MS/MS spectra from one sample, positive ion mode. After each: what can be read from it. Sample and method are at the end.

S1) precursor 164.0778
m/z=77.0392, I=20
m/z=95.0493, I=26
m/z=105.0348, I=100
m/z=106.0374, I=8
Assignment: Tentative composition C10H11O2+. What was isolated is the M+1 isotope of that ion. (p = 0.89). RT = 4.5 min

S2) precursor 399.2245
m/z=107.0489, I=26 C7H7O+
m/z=108.0806, I=19 C7H10N+
m/z=126.0909, I=5 C7H12NO+
m/z=150.0915, I=15 C9H12NO+
m/z=166.0860, I=4 C9H12NO2+
m/z=168.1010, I=100 C9H14NO2+
m/z=169.1045, I=9
m/z=180.0996, I=3
m/z=214.1208, I=3
m/z=233.1640, I=5 C14H21N2O+ (loss of C9H10O3)
m/z=274.1418, I=16 C16H20NO3+ (loss of C7H11NO)
m/z=275.1733, I=9 C16H23N2O2+ (loss of C7H8O2)
m/z=293.1835, I=12 C16H25N2O3+ (loss of C7H6O)
m/z=397.2157, I=3
Assignment: Likely formula C23H30N2O4 ([M+H]+, ion C23H31N2O4+). (p = 0.84). RT = 4.5 min

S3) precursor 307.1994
m/z=83.0864, I=5 C6H11+
m/z=108.0801, I=3
m/z=122.0961, I=82 C8H12N+ (loss of C9H15NO3)
m/z=123.0998, I=7
m/z=126.0912, I=8 C7H12NO+ (loss of C10H15NO2)
m/z=136.1113, I=3
m/z=164.1064, I=14 C10H14NO+ (loss of C7H13NO2)
m/z=182.1168, I=100 C10H16NO2+ (loss of C7H11NO)
m/z=183.1195, I=10
m/z=247.1789, I=13 C15H23N2O+ (loss of C2H4O2)
Assignment: Tentative composition C17H27N2O3+. (p = 0.51). RT = 4.3 min

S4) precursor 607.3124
m/z=124.0748, I=5
m/z=164.0694, I=3
m/z=180.1010, I=100
m/z=181.1040, I=9
m/z=182.0801, I=6
m/z=287.1358, I=3
m/z=301.1534, I=10
m/z=303.1684, I=42
m/z=304.1714, I=6
m/z=317.1460, I=3
m/z=357.1780, I=12
m/z=358.1856, I=10 C17H28NO7+
m/z=359.1934, I=20
m/z=360.1973, I=3
m/z=367.1764, I=3
m/z=482.2296, I=4
m/z=484.2767, I=37 C27H38N3O5+ (loss of C6H5NO2)
m/z=485.2794, I=10
m/z=605.3278, I=3
Assignment: Likely formula C33H42N4O7 ([M+H]+, ion C33H43N4O7+). Class: Tetrapyrroles and derivatives. (p = 0.85). RT = 4.4 min

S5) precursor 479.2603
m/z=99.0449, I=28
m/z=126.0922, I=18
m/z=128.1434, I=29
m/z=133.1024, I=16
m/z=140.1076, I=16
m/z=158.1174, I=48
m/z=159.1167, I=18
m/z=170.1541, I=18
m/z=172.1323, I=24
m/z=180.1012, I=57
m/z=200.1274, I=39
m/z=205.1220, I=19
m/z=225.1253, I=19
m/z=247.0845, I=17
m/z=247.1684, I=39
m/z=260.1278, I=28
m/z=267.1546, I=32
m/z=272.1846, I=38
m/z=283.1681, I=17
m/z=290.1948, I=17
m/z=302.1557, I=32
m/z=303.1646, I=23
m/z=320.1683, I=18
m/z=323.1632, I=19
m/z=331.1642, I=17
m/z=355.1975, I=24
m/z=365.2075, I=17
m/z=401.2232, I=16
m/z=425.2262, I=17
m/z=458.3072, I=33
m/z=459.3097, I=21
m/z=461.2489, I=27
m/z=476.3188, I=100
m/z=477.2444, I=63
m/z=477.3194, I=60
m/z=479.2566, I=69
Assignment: Mass differences fit H2O to 461.2489, 3 H2O to 425.2262. Small ions: 128.1434 C8H18N+. RT = 4.2 min

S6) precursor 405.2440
m/z=79.0549, I=9 C6H7+
m/z=81.0715, I=4 C6H9+
m/z=83.0864, I=11 C6H11+
m/z=97.1010, I=46 C7H13+
m/z=107.0855, I=25 C8H11+
m/z=109.0997, I=4 C8H13+
m/z=119.0850, I=5 C9H11+
m/z=125.0957, I=100 C8H13O+
m/z=126.0978, I=10
m/z=135.0806, I=7 C9H11O+
m/z=143.1065, I=13 C8H15O2+
m/z=145.1014, I=4 C11H13+
m/z=147.1157, I=4 C11H15+
m/z=149.0602, I=6 C9H9O2+
m/z=153.0906, I=18 C9H13O2+
m/z=171.1001, I=45 C9H15O3+
m/z=172.1050, I=4
m/z=180.1017, I=4
m/z=189.1114, I=55 C9H17O4+
m/z=190.1140, I=8
m/z=199.1310, I=4 C11H19O3+
m/z=217.1418, I=53 C11H21O4+ (loss of C9H16O4)
m/z=218.1445, I=5
m/z=227.1264, I=51 C12H19O4+ (loss of C8H18O4)
m/z=228.1311, I=6
m/z=245.1362, I=62 C12H21O5+ (loss of C8H16O3)
m/z=246.1395, I=9
m/z=277.1786, I=5 C17H25O3+ (loss of C3H12O5)
m/z=295.1909, I=4 C17H27O4+ (loss of C3H10O4)
m/z=351.1827, I=4
m/z=369.1927, I=5
m/z=369.2238, I=10 C20H33O6+ (loss of 2 H2O)
m/z=387.2342, I=37 C20H35O7+ (loss of H2O)
m/z=388.2430, I=10
m/z=403.2054, I=18
m/z=403.2511, I=18
Assignment: Tentative composition C20H37O8+. RT = 4.7 min

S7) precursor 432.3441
m/z=95.0856, I=3
m/z=105.0333, I=4
m/z=109.1017, I=4 C8H13+
m/z=112.0758, I=10 C6H10NO+
m/z=133.1005, I=3
m/z=139.1121, I=4
m/z=140.1058, I=10 C8H14NO+
m/z=144.0431, I=11 C9H6NO+
m/z=146.0261, I=7
m/z=161.1310, I=3
m/z=162.1283, I=11 C11H16N+
m/z=166.0850, I=5 C9H12NO2+
m/z=180.1012, I=11 C10H14NO2+
m/z=242.1195, I=5
m/z=255.2090, I=3
m/z=273.2191, I=6 C19H29O+ (loss of C8H17NO2)
m/z=309.1215, I=9
m/z=396.3239, I=6 C27H42NO+ (loss of 2 H2O)
m/z=414.2256, I=5
m/z=414.3333, I=100 C27H44NO2+ (loss of H2O)
m/z=415.2307, I=3
m/z=415.3369, I=28
m/z=429.2720, I=3
m/z=430.2183, I=3
m/z=430.2768, I=5
m/z=430.3159, I=5
m/z=432.3435, I=90 precursor
Assignment: Likely formula C27H45NO3 ([M+H]+, ion C27H46NO3+). (p = 0.88). RT = 4.5 min.
Ranked candidates for C27H45NO3 [M+H]+: Peimine, CC1CCC2N(C1)CC1C3CC4C(CC(O)C5CC(O)CCC54C)C3CCC1C2(C)O (0.14) | CC(CCC(=O)NC1CC1)C1CCC2C3CCC4CC(O)CCC4(C)C3CC(O)C12C (0.06) | CC1CCC2C(C)C3CCC4(O)C(CC5C4CC(O)C4CC(O)CCC45C)C3CN2C1 (0.06) | CC1CNC2C(C)C3C(CC4C5CCC6CC(O)CCC6(C)C5CCC43C)OC2(O)C1 (0.03) | other (0.71)

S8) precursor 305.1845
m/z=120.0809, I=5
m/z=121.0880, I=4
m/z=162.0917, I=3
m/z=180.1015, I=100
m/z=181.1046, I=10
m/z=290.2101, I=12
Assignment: Ranked ion formulas (unconfirmed): C17H25N2O3+, score 0.10. RT = 4.2 min

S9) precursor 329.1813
m/z=81.0714, I=4 C6H9+
m/z=93.0700, I=4 C7H9+
m/z=95.0493, I=3 C6H7O+
m/z=95.0846, I=4
m/z=100.1127, I=7 C6H14N+
m/z=105.0331, I=15
m/z=105.0704, I=3 C8H9+
m/z=107.0826, I=3
m/z=109.1007, I=5
m/z=119.0853, I=3 C9H11+
m/z=121.1017, I=7 C9H13+
m/z=122.0954, I=3
m/z=125.0592, I=19
m/z=127.1111, I=11 C8H15O+
m/z=135.0810, I=3 C9H11O+ (loss of C8H15N2NaO2)
m/z=135.1155, I=5
m/z=144.1371, I=7 C8H18NO+ (loss of C9H8NNaO2)
m/z=145.1009, I=6
m/z=148.0737, I=11 C7H11NNaO+ (loss of C10H15NO2)
m/z=149.0591, I=41
m/z=149.0965, I=4 C10H13O+ (loss of C7H13N2NaO2)
m/z=157.1007, I=3
m/z=163.1104, I=11
m/z=173.0937, I=5
m/z=179.1029, I=4 C9H16NaO2+ (loss of C8H10N2O)
m/z=181.1220, I=8
m/z=191.1064, I=11
m/z=204.0974, I=4
m/z=209.1160, I=40
m/z=210.1223, I=4
m/z=217.0767, I=5
m/z=251.2088, I=6
m/z=277.0917, I=6
m/z=277.1758, I=4
m/z=295.1895, I=4
m/z=329.1808, I=100 precursor
Assignment: Tentative composition C17H26N2NaO3+. A better scan would help confirm this. (p = 0.73). RT = 4.3 min

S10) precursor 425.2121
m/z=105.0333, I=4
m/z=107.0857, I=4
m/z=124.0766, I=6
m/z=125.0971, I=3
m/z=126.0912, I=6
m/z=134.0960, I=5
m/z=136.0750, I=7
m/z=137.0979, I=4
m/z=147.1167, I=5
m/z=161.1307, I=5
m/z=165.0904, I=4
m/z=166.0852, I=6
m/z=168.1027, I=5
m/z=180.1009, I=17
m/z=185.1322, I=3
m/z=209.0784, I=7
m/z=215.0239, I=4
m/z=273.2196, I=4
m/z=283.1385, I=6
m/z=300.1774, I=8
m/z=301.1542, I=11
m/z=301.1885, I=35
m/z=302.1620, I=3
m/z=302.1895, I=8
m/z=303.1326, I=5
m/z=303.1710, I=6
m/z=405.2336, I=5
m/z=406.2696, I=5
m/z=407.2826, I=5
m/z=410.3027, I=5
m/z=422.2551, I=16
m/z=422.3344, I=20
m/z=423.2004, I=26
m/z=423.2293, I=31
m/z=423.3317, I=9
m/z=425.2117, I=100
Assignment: Small ions: 137.0979 C9H13O+. RT = 4.4 min

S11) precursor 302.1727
m/z=86.0966, I=8 C5H12N+
m/z=103.0543, I=12 C8H7+ (loss of C10H17NO3)
m/z=105.0356, I=6
m/z=112.0758, I=25 C6H10NO+ (loss of C12H14O2)
m/z=123.0436, I=67 C7H7O2+ (loss of C11H17NO)
m/z=131.0487, I=32 C9H7O+ (loss of C9H17NO2)
m/z=138.0912, I=18 C8H12NO+ (loss of C10H12O2)
m/z=141.0693, I=64 C11H9+ (loss of C7H15NO3)
m/z=142.0703, I=9
m/z=147.0428, I=11 C9H7O2+ (loss of C9H17NO)
m/z=148.0752, I=11 C9H10NO+ (loss of C9H14O2)
m/z=149.0591, I=34 C9H9O2+ (loss of C9H15NO)
m/z=151.0965, I=6
m/z=152.1061, I=6 C9H14NO+ (loss of C9H10O2)
m/z=166.0855, I=7 C9H12NO2+ (loss of C9H12O)
m/z=169.0642, I=100 C12H9O+ (loss of C6H15NO2)
m/z=170.0678, I=13
m/z=171.0790, I=15 C12H11O+ (loss of C6H13NO2)
m/z=175.0739, I=11 C11H11O2+ (loss of C7H13NO)
m/z=180.1006, I=11 C10H14NO2+ (loss of C8H10O)
m/z=180.1378, I=24 C11H18NO+ (loss of C7H6O2)
m/z=187.0742, I=22 C12H11O2+ (loss of C6H13NO)
m/z=189.0893, I=12 C12H13O2+ (loss of C6H11NO)
m/z=197.0587, I=27
m/z=215.0210, I=6
m/z=215.0683, I=35 C13H11O3+ (loss of C5H13N)
m/z=215.1161, I=6
m/z=216.0722, I=6
m/z=217.0838, I=5 C13H13O3+ (loss of C5H11N)
m/z=228.1247, I=7
m/z=230.1387, I=7
m/z=237.0985, I=13
m/z=243.1471, I=44
m/z=244.1517, I=13
m/z=300.1570, I=6
m/z=302.1732, I=35 precursor
Assignment: Likely formula C18H23NO3 ([M+H]+, ion C18H24NO3+). (p = 0.84). RT = 4.7 min.
Ranked candidates for C18H23NO3 [M+H]+: O=C(C=CC=CCCc1ccc(O)c(O)c1)N1CCCCC1 (in silico) (0.17) | other (0.83)

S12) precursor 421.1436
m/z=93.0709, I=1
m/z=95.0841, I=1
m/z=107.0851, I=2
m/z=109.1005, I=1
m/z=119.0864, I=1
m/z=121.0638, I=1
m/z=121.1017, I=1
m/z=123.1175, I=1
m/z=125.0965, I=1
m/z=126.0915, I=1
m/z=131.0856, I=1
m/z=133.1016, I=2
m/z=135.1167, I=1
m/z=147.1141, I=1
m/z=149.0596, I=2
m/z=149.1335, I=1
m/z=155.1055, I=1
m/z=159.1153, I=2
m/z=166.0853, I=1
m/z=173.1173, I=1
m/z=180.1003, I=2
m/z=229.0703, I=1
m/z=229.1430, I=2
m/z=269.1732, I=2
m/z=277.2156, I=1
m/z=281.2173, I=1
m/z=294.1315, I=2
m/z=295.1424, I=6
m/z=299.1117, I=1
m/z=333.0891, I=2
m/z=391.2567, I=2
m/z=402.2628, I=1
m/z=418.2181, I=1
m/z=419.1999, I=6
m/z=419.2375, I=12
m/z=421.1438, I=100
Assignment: Small ions: 149.1335 C11H17+, 93.0709 C7H9+. RT = 4.5 min

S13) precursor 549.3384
m/z=299.1733, I=100
m/z=300.1802, I=91
m/z=301.1851, I=22
m/z=422.2399, I=4 C25H32N3O3+ (loss of C7H13NO)
m/z=423.2469, I=5 C29H31N2O+ (loss of C3H14N2O3)
m/z=424.2559, I=21 C25H34N3O3+ (loss of C7H11NO)
m/z=425.2630, I=21 C29H33N2O+ (loss of C3H12N2O3)
m/z=426.2684, I=11
m/z=547.3237, I=12
m/z=549.3387, I=35 precursor
Assignment: Tentative composition C32H45N4O4+. A better scan would help confirm this. (p = 0.71). RT = 4.5 min

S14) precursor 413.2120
m/z=81.0700, I=3 C6H9+
m/z=93.0720, I=3
m/z=95.0844, I=3
m/z=107.0843, I=3
m/z=109.1008, I=3
m/z=121.0993, I=3
m/z=125.0957, I=3
m/z=135.0805, I=3 C9H11O+
m/z=137.0947, I=3
m/z=145.1010, I=4 C11H13+
m/z=147.1174, I=3 C11H15+
m/z=149.0971, I=6 C10H13O+
m/z=159.1160, I=3
m/z=166.0864, I=3
m/z=167.1054, I=3
m/z=168.1024, I=3
m/z=180.1007, I=9
m/z=203.1273, I=3 C10H19O4+
m/z=206.1520, I=10
m/z=207.1355, I=4 C11H20NaO2+
m/z=211.0947, I=3
m/z=224.1633, I=3
m/z=245.1367, I=3
m/z=263.0763, I=2
m/z=272.1222, I=4
m/z=310.2372, I=3
m/z=367.1795, I=3
m/z=393.2300, I=3
m/z=393.2768, I=4
m/z=396.2757, I=3
m/z=410.2227, I=3
m/z=410.2876, I=9
m/z=411.1948, I=22
m/z=411.2357, I=11
m/z=411.2786, I=10
m/z=413.2120, I=100 precursor
Assignment: Tentative composition C19H34NaO8+. Another ion of the same compound would help confirm this. (p = 0.63). RT = 4.4 min

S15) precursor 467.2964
m/z=85.0652, I=28 C5H9O+
m/z=111.0807, I=48 C7H11O+
m/z=119.0847, I=24 C9H11+
m/z=133.1001, I=25 C10H13+
m/z=145.1020, I=22 C11H13+
m/z=147.1159, I=25 C11H15+
m/z=157.1001, I=38 C12H13+
m/z=159.1163, I=23 C12H15+
m/z=161.0956, I=43 C11H13O+
m/z=171.1163, I=33 C13H15+
m/z=180.1009, I=34
m/z=183.1150, I=23 C14H15+
m/z=185.1302, I=29
m/z=197.1313, I=23 C15H17+
m/z=199.1102, I=23 C14H15O+
m/z=211.1440, I=23
m/z=219.1385, I=21 C14H19O2+
m/z=225.1266, I=23 C16H17O+
m/z=227.1391, I=23
m/z=231.1358, I=25 C15H19O2+
m/z=235.1328, I=27 C14H19O3+
m/z=293.1900, I=23
m/z=311.2000, I=25
m/z=353.2085, I=24 C23H29O3+ (loss of C3H14O4)
m/z=367.2606, I=23 C25H35O2+ (loss of CH8O5)
m/z=377.2447, I=32 C26H33O2+ (loss of H10O5)
m/z=395.2550, I=92 C26H35O3+ (loss of H8O4)
m/z=396.2578, I=25
m/z=413.2660, I=100 C26H37O4+ (loss of 3 H2O)
m/z=414.2715, I=26
m/z=431.2760, I=53 C26H39O5+ (loss of 2 H2O)
m/z=449.2849, I=32
m/z=464.2648, I=26
m/z=465.2416, I=86
m/z=465.2778, I=73
m/z=467.2964, I=51 precursor
Assignment: Tentative composition C26H43O7+. A better scan would help confirm this. (p = 0.74). RT = 4.3 min

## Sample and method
Organism: Homo sapiens
Mass spectrometer: impact
Method: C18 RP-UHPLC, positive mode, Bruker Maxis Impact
Material: Stool
Data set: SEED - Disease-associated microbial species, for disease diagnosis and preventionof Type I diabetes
